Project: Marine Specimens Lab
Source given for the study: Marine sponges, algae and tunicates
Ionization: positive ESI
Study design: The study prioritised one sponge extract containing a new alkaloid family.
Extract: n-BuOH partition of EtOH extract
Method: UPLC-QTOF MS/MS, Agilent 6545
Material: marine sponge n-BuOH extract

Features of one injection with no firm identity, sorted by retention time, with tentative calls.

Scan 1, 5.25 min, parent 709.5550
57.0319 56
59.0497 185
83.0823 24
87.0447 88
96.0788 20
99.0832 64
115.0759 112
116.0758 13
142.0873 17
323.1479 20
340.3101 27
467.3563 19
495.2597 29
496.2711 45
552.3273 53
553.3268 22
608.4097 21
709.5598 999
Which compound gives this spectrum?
Low-mass fragments fit 142.0873 C7H12NO2+, 87.0447 C4H7O2+, 59.0497 C3H7O+, 57.0319 C3H5O+.

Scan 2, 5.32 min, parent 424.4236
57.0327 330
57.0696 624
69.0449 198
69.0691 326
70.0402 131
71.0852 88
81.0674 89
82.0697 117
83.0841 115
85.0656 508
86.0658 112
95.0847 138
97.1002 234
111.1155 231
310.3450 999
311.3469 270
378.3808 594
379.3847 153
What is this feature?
Neutral losses: C2H6O to 378.3808. Low-mass fragments fit 111.1155 C8H15+, 97.1002 C7H13+, 83.0841 C6H11+, 71.0852 C5H11+, 69.0691 C5H9+, 69.0449 C3H5N2+, 57.0696 C4H9+, 57.0327 C3H5O+. Candidate ion formulas, none certain: C26H54N3O+ (78% of fragment height).

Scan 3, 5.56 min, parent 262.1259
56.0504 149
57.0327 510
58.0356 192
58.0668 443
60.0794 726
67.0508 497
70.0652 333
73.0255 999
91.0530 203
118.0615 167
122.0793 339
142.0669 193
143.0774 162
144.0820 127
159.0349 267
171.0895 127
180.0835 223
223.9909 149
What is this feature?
Low-mass fragments fit 70.0652 C4H8N+, 60.0794 C3H10N+, 57.0327 C3H5O+, 56.0504 C3H6N+. Commonly read as 70.0652 (proline immonium), though other structures fit.

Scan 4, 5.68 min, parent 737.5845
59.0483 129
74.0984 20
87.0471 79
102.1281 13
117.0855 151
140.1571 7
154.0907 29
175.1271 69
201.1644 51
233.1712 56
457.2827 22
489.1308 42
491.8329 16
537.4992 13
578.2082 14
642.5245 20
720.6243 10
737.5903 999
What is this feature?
Low-mass fragments fit 102.1281 C6H16N+, 59.0483 C3H7O+.

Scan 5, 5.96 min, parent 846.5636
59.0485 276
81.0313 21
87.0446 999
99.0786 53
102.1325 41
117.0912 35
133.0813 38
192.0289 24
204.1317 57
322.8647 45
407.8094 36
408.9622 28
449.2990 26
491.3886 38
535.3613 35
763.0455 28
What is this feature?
Low-mass fragments fit 87.0446 C4H7O2+, 59.0485 C3H7O+.

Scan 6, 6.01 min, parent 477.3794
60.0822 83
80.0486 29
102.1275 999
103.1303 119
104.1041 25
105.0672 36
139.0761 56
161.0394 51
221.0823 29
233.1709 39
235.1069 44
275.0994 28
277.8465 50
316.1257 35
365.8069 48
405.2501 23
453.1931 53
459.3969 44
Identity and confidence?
Low-mass fragments fit 102.1275 C6H16N+, 60.0822 C3H10N+.

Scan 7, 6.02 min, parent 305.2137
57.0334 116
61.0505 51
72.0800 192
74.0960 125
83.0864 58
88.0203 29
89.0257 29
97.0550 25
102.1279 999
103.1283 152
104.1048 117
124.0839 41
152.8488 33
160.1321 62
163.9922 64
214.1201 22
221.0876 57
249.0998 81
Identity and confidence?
Low-mass fragments fit 102.1279 C6H16N+, 83.0864 C6H11+, 74.0960 C4H12N+, 72.0800 C4H10N+, 57.0334 C3H5O+.

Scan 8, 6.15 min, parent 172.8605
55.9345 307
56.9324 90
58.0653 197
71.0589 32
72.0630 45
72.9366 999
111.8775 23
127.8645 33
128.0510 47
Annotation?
Likely inorganic or metal-containing ion.
